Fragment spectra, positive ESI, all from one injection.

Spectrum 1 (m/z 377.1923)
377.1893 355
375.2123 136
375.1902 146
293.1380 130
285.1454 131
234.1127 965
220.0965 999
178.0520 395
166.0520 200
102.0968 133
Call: Best ion formula, uncertain: C19H30NaO6+. This ion alone may not settle the call. Much of the strong signal is not assigned to this ion. It comes off at 3.6 min.

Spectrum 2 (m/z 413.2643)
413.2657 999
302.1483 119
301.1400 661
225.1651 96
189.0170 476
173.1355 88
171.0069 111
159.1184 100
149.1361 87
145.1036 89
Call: Main product ions: 225.1651 C17H21+, 189.0170 C8H6NaO4+, 159.1184 C12H15+. Composition C24H38NaO4+; not identified further. It comes off at 8.4 min.

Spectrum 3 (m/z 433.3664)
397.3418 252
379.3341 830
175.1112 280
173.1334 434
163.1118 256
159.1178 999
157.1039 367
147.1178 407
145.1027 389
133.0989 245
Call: Main product ions: 173.1334 C13H17+, 159.1178 C12H15+, 147.1178 C11H15+, 145.1027 C11H13+. Composition C28H49O3+; not identified further. It comes off at 8.5 min.

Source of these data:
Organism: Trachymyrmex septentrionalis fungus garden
Instrument: maXis
Extract: dichloromethane:methanol 2:1
Treatment: PBS control
Time: day 2
Material: fungus garden
Dataset: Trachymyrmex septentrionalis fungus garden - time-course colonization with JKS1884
